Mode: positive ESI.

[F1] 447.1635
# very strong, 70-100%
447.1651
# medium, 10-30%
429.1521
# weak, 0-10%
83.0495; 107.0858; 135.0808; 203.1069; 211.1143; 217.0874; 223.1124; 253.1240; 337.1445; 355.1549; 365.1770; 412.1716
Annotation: Precursor loses H2O to 429.1521. Low-mass fragments fit 135.0808 C9H11O+, 107.0858 C8H11+, 83.0495 C5H7O+. Eluted at 314 s.

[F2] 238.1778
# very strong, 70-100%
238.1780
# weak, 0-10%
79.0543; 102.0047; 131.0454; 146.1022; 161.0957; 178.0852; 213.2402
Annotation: Ion formula C12H25NNaO2+; adduct and structure open. Another ion of the same compound would help confirm this. Eluted at 413 s.

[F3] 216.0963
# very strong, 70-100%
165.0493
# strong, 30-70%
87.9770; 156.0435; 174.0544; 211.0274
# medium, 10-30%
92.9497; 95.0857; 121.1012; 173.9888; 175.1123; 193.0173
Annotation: No confident match or formula. Eluted at 557 s.

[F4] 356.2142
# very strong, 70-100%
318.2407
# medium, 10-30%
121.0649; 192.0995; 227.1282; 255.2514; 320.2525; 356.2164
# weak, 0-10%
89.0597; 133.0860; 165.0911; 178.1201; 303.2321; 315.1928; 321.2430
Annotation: Low-mass fragments fit 121.0649 C8H9O+, 89.0597 C4H9O2+. Eluted at 632 s.

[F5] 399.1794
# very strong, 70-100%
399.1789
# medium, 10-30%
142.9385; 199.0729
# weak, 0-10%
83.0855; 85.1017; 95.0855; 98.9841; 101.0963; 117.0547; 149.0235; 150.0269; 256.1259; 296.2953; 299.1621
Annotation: Tentative composition C21H28NaO6+. (p = 0.59). Eluted at 661 s.
Annotated peaks: 83.0855 C6H11+ | 85.1017 C6H13+ | 95.0855 C7H11+ | 101.0963 C6H13O+ | 117.0547 C5H9O3+ | 149.0235 C8H5O3+ | 199.0729 C11H12NaO2+ | 256.1259 C20H16+• | 299.1621 C17H24NaO3+ | 399.1789 C21H28NaO6+ precursor

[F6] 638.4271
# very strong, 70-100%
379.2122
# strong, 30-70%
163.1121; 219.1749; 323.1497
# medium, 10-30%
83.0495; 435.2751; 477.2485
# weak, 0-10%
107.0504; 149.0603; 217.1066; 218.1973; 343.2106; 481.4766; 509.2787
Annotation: Ion C35H60NO9+, likely [M+NH4]+ of C35H56O9; structure open. (p = 0.83). Eluted at 671 s.
Annotated peaks: 83.0495 C5H7O+ | 149.0603 C9H9O2+ | 163.1121 C11H15O+ | 217.1066 C10H17O5+ | 219.1749 C15H23O+ | 323.1497 C17H23O6+ | 343.2106 C18H31O6+ | 379.2122 C21H31O6+ | 435.2751 C25H39O6+

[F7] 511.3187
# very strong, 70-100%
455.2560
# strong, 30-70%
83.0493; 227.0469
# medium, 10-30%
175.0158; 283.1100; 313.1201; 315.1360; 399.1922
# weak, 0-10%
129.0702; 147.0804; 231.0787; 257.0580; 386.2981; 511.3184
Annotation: Tentative composition C28H48O6P+. Another ion of the same compound would help confirm this. (p = 0.90). Eluted at 689 s.
Annotated peaks: 83.0493 C5H7O+ | 129.0702 C10H9+ | 147.0804 C10H11O+ | 175.0158 C6H8O4P+ | 227.0469 C10H12O4P+ | 231.0787 C10H16O4P+ | 257.0580 C11H14O5P+ | 283.1100 C14H20O4P+ | 313.1201 C15H22O5P+ | 315.1360 C15H24O5P+ | 399.1922 C20H32O6P+ | 455.2560 C24H40O6P+ loss of C4H8 | 511.3184 C28H48O6P+ precursor

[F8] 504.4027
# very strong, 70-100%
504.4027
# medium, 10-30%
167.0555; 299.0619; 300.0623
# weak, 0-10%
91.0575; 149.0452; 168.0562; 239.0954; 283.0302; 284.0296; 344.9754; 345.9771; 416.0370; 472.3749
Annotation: Reads as siloxane background ion. (p = 0.95). Eluted at 722 s.

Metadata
Source given for the study: environmental samples
MS platform: Q Exactive
Method: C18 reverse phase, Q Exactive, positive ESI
Extract: solid phase extraction (PPL), methanol
Material: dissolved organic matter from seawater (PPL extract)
Title: Lab ETNP 2017 and 2018
